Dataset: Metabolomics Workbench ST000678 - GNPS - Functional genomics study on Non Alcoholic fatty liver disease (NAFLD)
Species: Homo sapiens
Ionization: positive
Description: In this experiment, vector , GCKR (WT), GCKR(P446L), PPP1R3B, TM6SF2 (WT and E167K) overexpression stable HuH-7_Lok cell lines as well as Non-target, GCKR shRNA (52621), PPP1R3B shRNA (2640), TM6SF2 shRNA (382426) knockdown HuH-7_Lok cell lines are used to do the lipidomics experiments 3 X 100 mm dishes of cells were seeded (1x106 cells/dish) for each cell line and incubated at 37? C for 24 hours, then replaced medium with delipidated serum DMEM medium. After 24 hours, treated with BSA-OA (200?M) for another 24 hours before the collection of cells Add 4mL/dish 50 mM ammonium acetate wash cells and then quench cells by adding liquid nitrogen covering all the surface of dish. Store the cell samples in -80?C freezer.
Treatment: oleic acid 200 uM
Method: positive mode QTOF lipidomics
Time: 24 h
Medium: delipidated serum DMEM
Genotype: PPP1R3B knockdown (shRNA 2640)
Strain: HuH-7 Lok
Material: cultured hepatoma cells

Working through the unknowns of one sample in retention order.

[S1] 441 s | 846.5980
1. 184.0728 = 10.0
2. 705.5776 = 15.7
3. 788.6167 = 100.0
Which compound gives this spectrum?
Best ion formula, uncertain: C49H85NO8P+. This scan alone may not settle the call.

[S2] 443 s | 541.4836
1. 95.0883 = 2.1
2. 211.2096 = 4.8
3. 239.2388 = 2.6
4. 284.2893 = 4.6
5. 285.2415 = 52.4 C17H33O3+
6. 313.2749 = 50.9 C19H37O3+
7. 314.2816 = 3.9
8. 341.3004 = 6.1
9. 523.4683 = 100.0 C33H63O4+ (H2O lost)
10. 523.4917 = 30.5
11. 523.5292 = 7.6
12. 524.4213 = 5.0
Best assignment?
Best ion formula, uncertain: C33H65O5+.

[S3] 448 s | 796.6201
1. 184.0726 = 4.0
2. 369.3358 = 10.8 C23H45O3+
3. 655.5633 = 100.0
Identity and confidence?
A weak lead: PC O-36:1, C44H88NO7P, [M+Na]+. This ion alone may not settle the call.

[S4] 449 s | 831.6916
1. 184.0733 = 52.8 C5H15NO4P+
2. 185.0759 = 8.9
3. 186.0786 = 3.2
4. 631.5667 = 4.1
5. 632.5751 = 3.9
6. 772.6081 = 4.5
7. 772.6324 = 3.0
8. 772.6664 = 2.3
9. 773.6216 = 100.0 C43H86N2O7P+ (C4H10 lost)
What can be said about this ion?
Best ion formula, uncertain: C47H96N2O7P+.

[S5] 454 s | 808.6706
1. 184.0716 = 5.1
2. 262.2529 = 13.6 C18H32N+
3. 264.2680 = 5.2 C18H34N+
4. 603.5394 = 2.4
5. 610.5887 = 12.4
6. 612.5903 = 2.3
7. 625.5139 = 13.9
8. 628.5984 = 46.6
9. 646.6160 = 7.9 C42H80NO3+
10. 667.5669 = 3.5
11. 749.5114 = 18.9
12. 790.6536 = 100.0 C48H88NO7+ (H2O lost)
What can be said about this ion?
A weak lead: HexCer 42:3;O2, C48H89NO8, [M+H]+.

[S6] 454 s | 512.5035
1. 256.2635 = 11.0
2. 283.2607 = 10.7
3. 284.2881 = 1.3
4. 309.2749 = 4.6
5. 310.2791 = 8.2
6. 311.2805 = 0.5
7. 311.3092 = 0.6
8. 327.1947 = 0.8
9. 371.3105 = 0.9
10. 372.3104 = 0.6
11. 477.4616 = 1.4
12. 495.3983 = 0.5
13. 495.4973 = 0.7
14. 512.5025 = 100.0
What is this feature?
Best ion formula, uncertain: C32H66NO3+.

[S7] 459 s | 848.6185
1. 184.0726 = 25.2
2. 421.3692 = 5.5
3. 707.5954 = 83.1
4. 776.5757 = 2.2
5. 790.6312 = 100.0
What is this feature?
Best ion formula, uncertain: C49H87NO8P+.

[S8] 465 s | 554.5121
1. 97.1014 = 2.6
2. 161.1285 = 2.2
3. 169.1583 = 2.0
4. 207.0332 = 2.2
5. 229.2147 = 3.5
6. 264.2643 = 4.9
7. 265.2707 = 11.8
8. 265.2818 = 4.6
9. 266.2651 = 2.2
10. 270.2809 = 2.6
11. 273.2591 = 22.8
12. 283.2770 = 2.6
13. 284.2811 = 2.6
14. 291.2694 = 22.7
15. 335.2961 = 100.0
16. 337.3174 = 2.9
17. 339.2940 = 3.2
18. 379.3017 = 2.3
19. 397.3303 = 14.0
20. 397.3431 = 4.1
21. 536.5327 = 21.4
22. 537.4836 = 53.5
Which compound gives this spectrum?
Mass differences fit NH3 to 537.4836. Ranked ion formulas (unconfirmed): C34H68NO4+ (42% of fragment height). The first would be C34H64O4 as [M+NH4]+. Assuming C34H68NO4+: peaks explained: 537.4836 C34H65O4+, 397.3303 C24H45O4+, 291.2694 C20H35O+, 273.2591 C20H33+. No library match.

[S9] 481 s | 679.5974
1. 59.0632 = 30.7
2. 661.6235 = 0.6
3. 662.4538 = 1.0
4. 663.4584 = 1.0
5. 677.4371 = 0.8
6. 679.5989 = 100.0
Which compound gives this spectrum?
The ion is C41H79N2O5+. This ion alone may not settle the call.

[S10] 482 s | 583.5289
1. 125.1368 = 2.6
2. 299.2552 = 5.6
3. 313.2705 = 24.0
4. 313.3281 = 3.1
5. 327.2879 = 29.2 C20H39O3+
6. 327.3156 = 3.2
7. 548.4832 = 2.7
8. 565.5165 = 100.0 C36H69O4+ (H2O lost)
9. 565.5639 = 4.1
10. 565.5790 = 2.1
11. 566.5382 = 13.9
Which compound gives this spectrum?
Best ion formula, uncertain: C36H71O5+.

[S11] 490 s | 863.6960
1. 680.6306 = 10.2
2. 804.6227 = 18.9 C46H88NNaO6P+ (C3H9N lost)
3. 863.6970 = 100.0 precursor
Best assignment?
Likely formula C49H97N2O6P ([M+Na]+, ion C49H97N2NaO6P+).

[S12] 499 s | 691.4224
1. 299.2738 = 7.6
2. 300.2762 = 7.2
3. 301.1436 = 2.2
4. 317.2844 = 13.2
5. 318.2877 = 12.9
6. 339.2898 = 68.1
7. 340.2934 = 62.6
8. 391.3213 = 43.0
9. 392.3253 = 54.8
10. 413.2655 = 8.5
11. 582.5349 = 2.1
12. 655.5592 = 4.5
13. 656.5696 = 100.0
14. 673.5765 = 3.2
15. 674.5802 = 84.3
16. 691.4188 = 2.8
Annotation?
Best ion formula, uncertain: C40H60NaO8+. This scan alone may not settle the call.

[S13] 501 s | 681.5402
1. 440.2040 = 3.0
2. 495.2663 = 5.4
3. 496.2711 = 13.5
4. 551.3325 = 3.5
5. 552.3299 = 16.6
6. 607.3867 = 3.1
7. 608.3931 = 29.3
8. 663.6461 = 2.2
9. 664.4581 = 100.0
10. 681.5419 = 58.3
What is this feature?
Best ion formula, uncertain: C42H74NaO5+. This ion alone may not settle the call. Much of the strong signal is not assigned to this ion.

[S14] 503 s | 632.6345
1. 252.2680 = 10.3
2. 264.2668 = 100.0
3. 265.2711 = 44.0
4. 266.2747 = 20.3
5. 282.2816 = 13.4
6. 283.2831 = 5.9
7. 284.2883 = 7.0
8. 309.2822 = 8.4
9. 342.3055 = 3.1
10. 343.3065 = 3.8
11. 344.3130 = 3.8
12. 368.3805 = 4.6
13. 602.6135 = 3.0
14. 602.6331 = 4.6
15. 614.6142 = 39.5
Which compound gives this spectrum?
Best ion formula, uncertain: C42H82NO2+. This ion alone may not settle the call.

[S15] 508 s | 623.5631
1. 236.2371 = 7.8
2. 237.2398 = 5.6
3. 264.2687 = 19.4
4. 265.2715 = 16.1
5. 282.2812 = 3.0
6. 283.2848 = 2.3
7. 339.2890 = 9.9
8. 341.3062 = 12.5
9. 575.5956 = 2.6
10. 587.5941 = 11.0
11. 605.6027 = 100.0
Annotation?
The ion is C39H75O5+. Much of the strong signal is not assigned to this ion.
